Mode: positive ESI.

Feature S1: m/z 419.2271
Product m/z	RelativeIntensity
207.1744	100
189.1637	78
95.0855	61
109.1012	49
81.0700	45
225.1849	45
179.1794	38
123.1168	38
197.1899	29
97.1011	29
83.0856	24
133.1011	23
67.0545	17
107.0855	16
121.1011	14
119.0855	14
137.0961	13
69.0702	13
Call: Likely formula C20H34O9 ([M+H]+, ion C20H35O9+). Retention time: 252 s.
Peaks: m/z 67.0545 C5H7+ | m/z 69.0702 C5H9+ | m/z 81.0700 C6H9+ | m/z 83.0856 C6H11+ | m/z 95.0855 C7H11+ | m/z 97.1011 C7H13+ | m/z 107.0855 C8H11+ | m/z 109.1012 C8H13+ | m/z 119.0855 C9H11+ | m/z 121.1011 C9H13+ | m/z 123.1168 C9H15+ | m/z 133.1011 C10H13+ | m/z 137.0961 C9H13O+ | m/z 179.1794 C13H23+ | m/z 189.1637 C14H21+ | m/z 197.1899 C13H25O+ | m/z 207.1744 C14H23O+ | m/z 225.1849 C14H25O2+

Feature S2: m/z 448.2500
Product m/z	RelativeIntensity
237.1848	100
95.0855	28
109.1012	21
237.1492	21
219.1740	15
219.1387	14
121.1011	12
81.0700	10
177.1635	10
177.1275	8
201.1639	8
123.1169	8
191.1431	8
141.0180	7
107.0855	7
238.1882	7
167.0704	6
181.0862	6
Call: Fragments with one fitting formula: 123.1169 C9H15+, 121.1011 C9H13+, 109.1012 C8H13+, 107.0855 C8H11+, 95.0855 C7H11+, 81.0700 C6H9+. Formula candidates: C25H38NO4S+ 0.17; C28H34NO4+ 0.10. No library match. Retention time: 241 s.

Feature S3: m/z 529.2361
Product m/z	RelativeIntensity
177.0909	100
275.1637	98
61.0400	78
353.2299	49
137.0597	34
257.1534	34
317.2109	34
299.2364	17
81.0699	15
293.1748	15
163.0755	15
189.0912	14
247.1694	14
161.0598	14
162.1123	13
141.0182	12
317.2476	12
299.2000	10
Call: Fragments with one fitting formula: 162.1123 C7H16NO3+, 81.0699 C6H9+. Formula candidates: C28H37N2O6S+ 0.34. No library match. Retention time: 247 s.

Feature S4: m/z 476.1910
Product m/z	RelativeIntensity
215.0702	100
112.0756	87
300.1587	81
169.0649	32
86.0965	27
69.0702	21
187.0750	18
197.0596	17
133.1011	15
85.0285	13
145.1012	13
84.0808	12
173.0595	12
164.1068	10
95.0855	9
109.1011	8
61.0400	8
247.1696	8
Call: Likely formula C24H29NO9 ([M+H]+, ion C24H30NO9+). Retention time: 241 s.
Peaks: m/z 69.0702 C5H9+ | m/z 84.0808 C5H10N+ | m/z 85.0285 C4H5O2+ | m/z 86.0965 C5H12N+ | m/z 95.0855 C7H11+ | m/z 109.1011 C8H13+ | m/z 112.0756 C6H10NO+ | m/z 133.1011 C10H13+ | m/z 145.1012 C11H13+ | m/z 164.1068 C10H14NO+ | m/z 169.0649 C12H9O+ | m/z 173.0595 C11H9O2+ | m/z 187.0750 C12H11O2+ | m/z 197.0596 C13H9O2+ | m/z 215.0702 C13H11O3+ | m/z 247.1696 C16H23O2+ | m/z 300.1587 C18H22NO3+

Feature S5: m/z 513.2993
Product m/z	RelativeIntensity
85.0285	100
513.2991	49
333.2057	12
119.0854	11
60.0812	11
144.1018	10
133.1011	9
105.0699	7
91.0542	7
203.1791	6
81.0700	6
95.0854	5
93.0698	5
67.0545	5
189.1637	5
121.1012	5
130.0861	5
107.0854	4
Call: Fragments with one fitting formula: 144.1018 C7H14NO2+, 133.1011 C10H13+, 119.0854 C9H11+, 105.0699 C8H9+, 95.0854 C7H11+, 93.0698 C7H9+, 91.0542 C7H7+, 85.0285 C4H5O2+, 81.0700 C6H9+, 60.0812 C3H10N+. Often a marker: 85.0285 (the acylcarnitine marker); isomers are possible. Formula candidates: C26H45N2O6S+ 0.45. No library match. Retention time: 253 s.

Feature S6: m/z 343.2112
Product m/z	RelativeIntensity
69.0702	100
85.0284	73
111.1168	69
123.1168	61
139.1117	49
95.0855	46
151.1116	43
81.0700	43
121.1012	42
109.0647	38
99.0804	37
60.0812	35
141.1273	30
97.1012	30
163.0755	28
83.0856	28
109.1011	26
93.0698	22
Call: Ion formula probably C18H31O6+. Retention time: 231 s.
Peaks: m/z 69.0702 C5H9+ | m/z 81.0700 C6H9+ | m/z 83.0856 C6H11+ | m/z 85.0284 C4H5O2+ | m/z 93.0698 C7H9+ | m/z 95.0855 C7H11+ | m/z 97.1012 C7H13+ | m/z 99.0804 C6H11O+ | m/z 109.0647 C7H9O+ | m/z 109.1011 C8H13+ | m/z 111.1168 C8H15+ | m/z 121.1012 C9H13+ | m/z 123.1168 C9H15+ | m/z 139.1117 C9H15O+ | m/z 141.1273 C9H17O+ | m/z 151.1116 C10H15O+ | m/z 163.0755 C10H11O2+

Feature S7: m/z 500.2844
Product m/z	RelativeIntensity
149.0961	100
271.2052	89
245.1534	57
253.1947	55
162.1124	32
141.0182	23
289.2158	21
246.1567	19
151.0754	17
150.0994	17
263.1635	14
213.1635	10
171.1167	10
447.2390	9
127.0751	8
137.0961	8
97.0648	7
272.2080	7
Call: Ion formula probably C25H42NO9+. Likely class: Steroids and steroid derivatives. Retention time: 231 s.
Peaks: m/z 97.0648 C6H9O+ | m/z 127.0751 C7H11O2+ | m/z 137.0961 C9H13O+ | m/z 141.0182 C6H5O4+ | m/z 149.0961 C10H13O+ | m/z 151.0754 C9H11O2+ | m/z 162.1124 C7H16NO3+ | m/z 171.1167 C13H15+ | m/z 213.1635 C16H21+ | m/z 245.1534 C16H21O2+ | m/z 253.1947 C19H25+ | m/z 263.1635 C16H23O3+ | m/z 271.2052 C19H27O+ | m/z 289.2158 C19H29O2+ | m/z 447.2390 C25H35O7+ (loss of 2 H2O + NH3)

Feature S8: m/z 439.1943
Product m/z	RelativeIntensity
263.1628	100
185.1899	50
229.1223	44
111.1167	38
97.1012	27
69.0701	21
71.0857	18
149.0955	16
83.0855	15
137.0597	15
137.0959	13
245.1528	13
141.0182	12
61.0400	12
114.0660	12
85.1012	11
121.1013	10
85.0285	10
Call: Ion formula probably C20H32NaO9+. A better scan would help confirm this. Retention time: 235 s.
Peaks: m/z 69.0701 C5H9+ | m/z 71.0857 C5H11+ | m/z 83.0855 C6H11+ | m/z 85.0285 C4H5O2+ | m/z 85.1012 C6H13+ | m/z 97.1012 C7H13+ | m/z 111.1167 C8H15+ | m/z 121.1013 C9H13+ | m/z 137.0597 C8H9O2+ | m/z 137.0959 C9H13O+ | m/z 141.0182 C6H5O4+ | m/z 149.0955 C10H13O+ | m/z 185.1899 C12H25O+ | m/z 229.1223 C15H17O2+ | m/z 245.1528 C16H21O2+ | m/z 263.1628 C14H24NaO3+

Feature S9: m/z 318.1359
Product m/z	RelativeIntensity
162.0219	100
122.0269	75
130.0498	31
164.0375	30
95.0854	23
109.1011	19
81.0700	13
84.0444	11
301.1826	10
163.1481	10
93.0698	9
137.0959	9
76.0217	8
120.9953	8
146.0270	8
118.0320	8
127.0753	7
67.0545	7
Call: Ion formula probably C14H24NO5S+. Retention time: 243 s.
Peaks: m/z 67.0545 C5H7+ | m/z 76.0217 C2H6NS+ | m/z 81.0700 C6H9+ | m/z 84.0444 C4H6NO+ | m/z 93.0698 C7H9+ | m/z 95.0854 C7H11+ | m/z 109.1011 C8H13+ | m/z 118.0320 C4H8NOS+ | m/z 120.9953 C3H5O3S+ | m/z 122.0269 C3H8NO2S+ | m/z 127.0753 C7H11O2+ | m/z 130.0498 C5H8NO3+ | m/z 137.0959 C9H13O+ | m/z 146.0270 C5H8NO2S+ | m/z 162.0219 C5H8NO3S+ | m/z 163.1481 C12H19+ | m/z 164.0375 C5H10NO3S+

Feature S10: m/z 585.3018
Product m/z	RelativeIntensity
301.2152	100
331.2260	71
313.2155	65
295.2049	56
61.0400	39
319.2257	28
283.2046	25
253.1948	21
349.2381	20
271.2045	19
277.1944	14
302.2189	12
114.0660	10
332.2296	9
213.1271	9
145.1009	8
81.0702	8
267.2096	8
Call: Fragments with one fitting formula: 145.1009 C11H13+, 114.0660 C4H8N3O+, 81.0702 C6H9+. Formula candidates: C28H45N2O11+ 0.21. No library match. Retention time: 227 s.

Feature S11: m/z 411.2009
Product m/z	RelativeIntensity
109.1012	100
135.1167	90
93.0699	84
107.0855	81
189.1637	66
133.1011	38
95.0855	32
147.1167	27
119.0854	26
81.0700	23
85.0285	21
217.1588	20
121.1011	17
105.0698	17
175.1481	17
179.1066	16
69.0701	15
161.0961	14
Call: Ion formula probably C21H31O8+. Retention time: 246 s.
Peaks: m/z 69.0701 C5H9+ | m/z 81.0700 C6H9+ | m/z 85.0285 C4H5O2+ | m/z 93.0699 C7H9+ | m/z 95.0855 C7H11+ | m/z 105.0698 C8H9+ | m/z 107.0855 C8H11+ | m/z 109.1012 C8H13+ | m/z 119.0854 C9H11+ | m/z 121.1011 C9H13+ | m/z 133.1011 C10H13+ | m/z 135.1167 C10H15+ | m/z 147.1167 C11H15+ | m/z 161.0961 C11H13O+ | m/z 175.1481 C13H19+ | m/z 179.1066 C11H15O2+ | m/z 189.1637 C14H21+ | m/z 217.1588 C15H21O+

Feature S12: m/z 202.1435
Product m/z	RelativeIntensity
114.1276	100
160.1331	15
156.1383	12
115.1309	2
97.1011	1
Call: Likely N-Acetylaminooctanoic acid, CCCCCCC(NC(C)=O)C(=O)O (C10H19NO3, [M+H]+). Likely class: Carboxylic acids and derivatives. Retention time: 228 s.
Ranked candidates for C10H19NO3 [M+H]+: N-Acetylaminooctanoic acid, CCCCCCC(NC(C)=O)C(=O)O 73% | something else 27%
Peaks: m/z 114.1276 C7H16N+ (loss of C3H4O3) | m/z 156.1383 C9H18NO+ (loss of CH2O2) | m/z 160.1331 C8H18NO2+ (loss of C2H2O)

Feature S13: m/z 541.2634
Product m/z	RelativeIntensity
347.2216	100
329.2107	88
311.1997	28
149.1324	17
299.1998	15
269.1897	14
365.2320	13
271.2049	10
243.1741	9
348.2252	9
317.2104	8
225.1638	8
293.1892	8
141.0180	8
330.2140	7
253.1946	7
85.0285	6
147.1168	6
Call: [M+H]+ of C27H40O11; a weak lead is CC12CCC(OC3OC(C(=O)O)C(O)C(O)C3O)CC1CCC1C2C(=O)CC2(C)C1CCC2(O)C(=O)CO or something close to it. Likely class: Steroids and steroid derivatives. Retention time: 230 s.
Ranked candidates for C27H40O11 [M+H]+: CC12CCC(OC3OC(C(=O)O)C(O)C(O)C3O)CC1CCC1C2C(=O)CC2(C)C1CCC2(O)C(=O)CO 33% | CC12CCC(O)CC1CCC1C2C(=O)CC2(C)C1CCC2(O)C(=O)COC1OC(C(=O)O)C(O)C(O)C1O 23% | something else 44%
Peaks: m/z 85.0285 C4H5O2+ | m/z 141.0180 C6H5O4+ | m/z 147.1168 C11H15+ | m/z 149.1324 C11H17+ | m/z 225.1638 C17H21+ | m/z 243.1741 C17H23O+ | m/z 253.1946 C19H25+ | m/z 269.1897 C19H25O+ | m/z 271.2049 C19H27O+ | m/z 293.1892 C21H25O+ | m/z 299.1998 C20H27O2+ | m/z 311.1997 C21H27O2+ | m/z 317.2104 C20H29O3+ | m/z 329.2107 C21H29O3+ | m/z 347.2216 C21H31O4+ | m/z 365.2320 C21H33O5+

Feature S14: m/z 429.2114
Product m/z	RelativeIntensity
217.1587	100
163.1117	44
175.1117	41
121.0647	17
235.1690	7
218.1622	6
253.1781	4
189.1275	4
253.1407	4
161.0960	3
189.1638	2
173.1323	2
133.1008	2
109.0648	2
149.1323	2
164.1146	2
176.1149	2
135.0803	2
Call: Likely formula C21H32O9 ([M+H]+, ion C21H33O9+). Retention time: 252 s.
Peaks: m/z 121.0647 C8H9O+ | m/z 163.1117 C11H15O+ | m/z 175.1117 C12H15O+ | m/z 217.1587 C15H21O+ | m/z 235.1690 C15H23O2+

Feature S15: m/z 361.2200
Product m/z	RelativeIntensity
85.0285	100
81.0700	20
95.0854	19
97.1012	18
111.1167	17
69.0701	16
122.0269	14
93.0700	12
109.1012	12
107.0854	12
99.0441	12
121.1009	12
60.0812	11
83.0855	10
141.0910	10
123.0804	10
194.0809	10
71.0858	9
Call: Ion formula probably C18H33O7+. A better scan would help confirm this. Retention time: 229 s.
Peaks: m/z 69.0701 C5H9+ | m/z 71.0858 C5H11+ | m/z 81.0700 C6H9+ | m/z 83.0855 C6H11+ | m/z 85.0285 C4H5O2+ | m/z 93.0700 C7H9+ | m/z 95.0854 C7H11+ | m/z 97.1012 C7H13+ | m/z 99.0441 C5H7O2+ | m/z 107.0854 C8H11+ | m/z 109.1012 C8H13+ | m/z 111.1167 C8H15+ | m/z 121.1009 C9H13+ | m/z 123.0804 C8H11O+ | m/z 141.0910 C8H13O2+

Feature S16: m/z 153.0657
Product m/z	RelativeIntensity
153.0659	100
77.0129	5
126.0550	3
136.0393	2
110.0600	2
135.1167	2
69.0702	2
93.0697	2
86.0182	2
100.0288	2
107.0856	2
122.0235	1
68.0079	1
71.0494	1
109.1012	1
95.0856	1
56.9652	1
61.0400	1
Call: Likely N1-Methyl-2-pyridone-5-carboxamide, Cn1cc(C(N)=O)ccc1=O (C7H8N2O2, [M+H]+). Retention time: 234 s.
Ranked candidates for C7H8N2O2 [M+H]+: N1-Methyl-2-pyridone-5-carboxamide, Cn1cc(C(N)=O)ccc1=O 82% | something else 18%
Peaks: m/z 69.0702 C5H9+ (loss of C2N2O2) | m/z 71.0494 C4H7O+ (loss of C3H2N2O) | m/z 77.0129 C4HN2+ (loss of C3H8O2) | m/z 110.0600 C6H8NO+ (loss of HNCO) | m/z 122.0235 C6H4NO2+ (loss of CH5N) | m/z 126.0550 C6H8NO2+ (loss of HCN) | m/z 136.0393 C7H6NO2+ (loss of NH3) | m/z 153.0659 C7H9N2O2+ (precursor)

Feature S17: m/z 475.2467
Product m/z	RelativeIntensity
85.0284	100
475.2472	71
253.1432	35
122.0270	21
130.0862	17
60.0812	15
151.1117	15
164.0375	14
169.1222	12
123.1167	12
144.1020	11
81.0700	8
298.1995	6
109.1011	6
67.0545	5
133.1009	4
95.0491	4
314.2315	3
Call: Likely formula C22H38N2O7S ([M+H]+, ion C22H39N2O7S+). Retention time: 228 s.
Ranked candidates for C22H38N2O7S [M+H]+: CCCCCC=CC(CC(=O)OC(CC(=O)[O-])C[N+](C)(C)C)SCC(NC(C)=O)C(=O)O (in silico) 15% | something else 85%
Peaks: m/z 60.0812 C3H10N+ | m/z 67.0545 C5H7+ | m/z 81.0700 C6H9+ | m/z 85.0284 C4H5O2+ | m/z 95.0491 C6H7O+ | m/z 109.1011 C8H13+ | m/z 122.0270 C3H8NO2S+ | m/z 123.1167 C9H15+ | m/z 130.0862 C6H12NO2+ | m/z 133.1009 C10H13+ | m/z 144.1020 C7H14NO2+ | m/z 151.1117 C10H15O+ | m/z 164.0375 C5H10NO3S+ | m/z 169.1222 C10H17O2+ | m/z 253.1432 C14H21O4+ | m/z 475.2472 C22H39N2O7S+ (precursor)

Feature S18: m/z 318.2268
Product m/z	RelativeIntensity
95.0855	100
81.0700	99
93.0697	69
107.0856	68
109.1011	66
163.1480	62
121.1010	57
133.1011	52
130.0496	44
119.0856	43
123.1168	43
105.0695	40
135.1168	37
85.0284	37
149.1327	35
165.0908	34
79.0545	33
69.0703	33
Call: Ion formula probably C16H32NO5+. Retention time: 252 s.
Peaks: m/z 69.0703 C5H9+ | m/z 79.0545 C6H7+ | m/z 81.0700 C6H9+ | m/z 85.0284 C4H5O2+ | m/z 93.0697 C7H9+ | m/z 95.0855 C7H11+ | m/z 105.0695 C8H9+ | m/z 107.0856 C8H11+ | m/z 109.1011 C8H13+ | m/z 119.0856 C9H11+ | m/z 121.1010 C9H13+ | m/z 123.1168 C9H15+ | m/z 133.1011 C10H13+ | m/z 135.1168 C10H15+ | m/z 149.1327 C11H17+ | m/z 163.1480 C12H19+ | m/z 165.0908 C10H13O2+

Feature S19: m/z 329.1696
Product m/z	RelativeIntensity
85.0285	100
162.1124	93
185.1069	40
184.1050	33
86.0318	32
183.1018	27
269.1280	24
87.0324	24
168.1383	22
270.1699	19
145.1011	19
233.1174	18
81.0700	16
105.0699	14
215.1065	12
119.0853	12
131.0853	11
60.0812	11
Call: Fragments with one fitting formula: 168.1383 C10H18NO+, 162.1124 C7H16NO3+, 145.1011 C11H13+, 131.0853 C10H11+, 119.0853 C9H11+, 105.0699 C8H9+, 85.0285 C4H5O2+, 81.0700 C6H9+, 60.0812 C3H10N+. Often a marker: 85.0285 (the acylcarnitine marker); isomers are possible. Formula candidates: C15H25N2O6+ 0.08. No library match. Retention time: 239 s.

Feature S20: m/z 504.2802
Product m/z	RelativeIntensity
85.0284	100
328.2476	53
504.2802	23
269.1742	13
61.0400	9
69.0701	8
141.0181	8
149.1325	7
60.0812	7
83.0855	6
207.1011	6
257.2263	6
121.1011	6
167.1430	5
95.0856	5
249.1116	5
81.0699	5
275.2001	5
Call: Ion formula probably C24H42NO10+. A better scan would help confirm this. Retention time: 251 s.
Peaks: m/z 60.0812 C3H10N+ | m/z 69.0701 C5H9+ | m/z 81.0699 C6H9+ | m/z 83.0855 C6H11+ | m/z 85.0284 C4H5O2+ | m/z 95.0856 C7H11+ | m/z 121.1011 C9H13+ | m/z 141.0181 C6H5O4+ | m/z 149.1325 C11H17+ | m/z 167.1430 C11H19O+ | m/z 207.1011 C12H15O3+ | m/z 249.1116 C14H17O4+ | m/z 257.2263 C19H29+ | m/z 269.1742 C15H25O4+ | m/z 275.2001 C18H27O2+ | m/z 328.2476 C18H34NO4+ | m/z 504.2802 C24H42NO10+ (precursor)

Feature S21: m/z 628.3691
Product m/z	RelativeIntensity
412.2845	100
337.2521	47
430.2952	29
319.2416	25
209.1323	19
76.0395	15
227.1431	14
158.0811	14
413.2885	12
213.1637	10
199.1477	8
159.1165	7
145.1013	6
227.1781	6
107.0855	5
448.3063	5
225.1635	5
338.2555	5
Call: Likely formula C32H53NO11 ([M+H]+, ion C32H54NO11+). Likely class: Steroids and steroid derivatives. Retention time: 251 s.
Ranked candidates for C32H53NO11 [M+H]+: CC(CCC(=O)NCC(=O)O)C1CCC2C3C(O)CC4CC(OC5OC(CO)C(O)C(O)C5O)CCC4(C)C3CC(O)C12C (in silico) 8% | CC(CCC(=O)NCC(=O)O)C1CCC2C3C(O)CC4CC(O)CCC4(C)C3CC(OC3OC(CO)C(O)C(O)C3O)C12C (in silico) 3% | something else 89%
Peaks: m/z 76.0395 C2H6NO2+ | m/z 107.0855 C8H11+ | m/z 145.1013 C11H13+ | m/z 158.0811 C7H12NO3+ | m/z 159.1165 C12H15+ | m/z 199.1477 C15H19+ | m/z 209.1323 C16H17+ | m/z 213.1637 C16H21+ | m/z 225.1635 C17H21+ | m/z 227.1431 C16H19O+ | m/z 319.2416 C24H31+ | m/z 337.2521 C24H33O+ | m/z 430.2952 C26H40NO4+ | m/z 448.3063 C26H42NO5+

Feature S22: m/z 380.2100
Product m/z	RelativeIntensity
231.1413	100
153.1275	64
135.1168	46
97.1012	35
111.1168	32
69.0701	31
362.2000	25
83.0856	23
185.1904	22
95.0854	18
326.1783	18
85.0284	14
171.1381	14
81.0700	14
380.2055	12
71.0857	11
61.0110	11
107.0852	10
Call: Ion formula probably C17H34NO6S+. Retention time: 244 s.
Peaks: m/z 61.0110 C2H5S+ | m/z 69.0701 C5H9+ | m/z 71.0857 C5H11+ | m/z 81.0700 C6H9+ | m/z 83.0856 C6H11+ | m/z 85.0284 C4H5O2+ | m/z 95.0854 C7H11+ | m/z 97.1012 C7H13+ | m/z 107.0852 C8H11+ | m/z 111.1168 C8H15+ | m/z 135.1168 C10H15+ | m/z 153.1275 C10H17O+ | m/z 171.1381 C10H19O2+ | m/z 185.1904 C12H25O+ | m/z 231.1413 C12H23O2S+ | m/z 326.1783 C17H28NO3S+ (loss of 3 H2O) | m/z 362.2000 C17H32NO5S+ (loss of H2O)

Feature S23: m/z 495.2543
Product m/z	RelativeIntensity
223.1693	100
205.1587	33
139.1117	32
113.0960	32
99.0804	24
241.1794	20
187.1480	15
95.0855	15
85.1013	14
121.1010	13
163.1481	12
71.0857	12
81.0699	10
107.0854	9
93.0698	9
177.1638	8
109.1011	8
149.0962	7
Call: Fragments with one fitting formula: 163.1481 C12H19+, 149.0962 C10H13O+, 139.1117 C9H15O+, 121.1010 C9H13+, 113.0960 C7H13O+, 109.1011 C8H13+, 107.0854 C8H11+, 99.0804 C6H11O+, 95.0855 C7H11+, 93.0698 C7H9+, 85.1013 C6H13+, 81.0699 C6H9+, 71.0857 C5H11+. Formula candidates: C21H39N2O11+ 0.45; C33H35O4+ 0.08. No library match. Retention time: 228 s.

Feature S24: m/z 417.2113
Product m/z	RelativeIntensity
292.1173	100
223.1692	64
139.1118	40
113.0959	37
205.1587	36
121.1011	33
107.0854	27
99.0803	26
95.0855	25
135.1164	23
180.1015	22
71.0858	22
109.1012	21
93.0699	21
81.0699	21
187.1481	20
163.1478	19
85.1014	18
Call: Likely formula C20H32O9 ([M+H]+, ion C20H33O9+). Retention time: 233 s.
Peaks: m/z 71.0858 C5H11+ | m/z 81.0699 C6H9+ | m/z 85.1014 C6H13+ | m/z 93.0699 C7H9+ | m/z 95.0855 C7H11+ | m/z 99.0803 C6H11O+ | m/z 107.0854 C8H11+ | m/z 109.1012 C8H13+ | m/z 113.0959 C7H13O+ | m/z 121.1011 C9H13+ | m/z 135.1164 C10H15+ | m/z 139.1118 C9H15O+ | m/z 163.1478 C12H19+ | m/z 187.1481 C14H19+ | m/z 205.1587 C14H21O+ | m/z 223.1692 C14H23O2+

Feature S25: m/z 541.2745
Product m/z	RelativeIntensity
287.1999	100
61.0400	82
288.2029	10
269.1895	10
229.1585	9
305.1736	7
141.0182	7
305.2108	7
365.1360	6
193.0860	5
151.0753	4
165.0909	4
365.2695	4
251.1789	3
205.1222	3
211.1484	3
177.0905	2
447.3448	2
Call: Formula candidates: C26H41N2O10+ 0.28. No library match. Retention time: 239 s.

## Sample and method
Source: Homo sapiens
Acquired on: Q Exactive
Study design: Urine metabolomics of children and adolescents comparing healthy participants with those with type 1 diabetes. Untargeted LC-MS/MS profiling of urine samples, with solvent blanks, washes and standard mixes as controls.
Preparation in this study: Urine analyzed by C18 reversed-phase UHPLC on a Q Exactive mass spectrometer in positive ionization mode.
This injection: method: C18 RP-UHPLC positive mode, Q Exactive; material: urine; clinical group: healthy
Study: SEED Grants - - Urine
Repository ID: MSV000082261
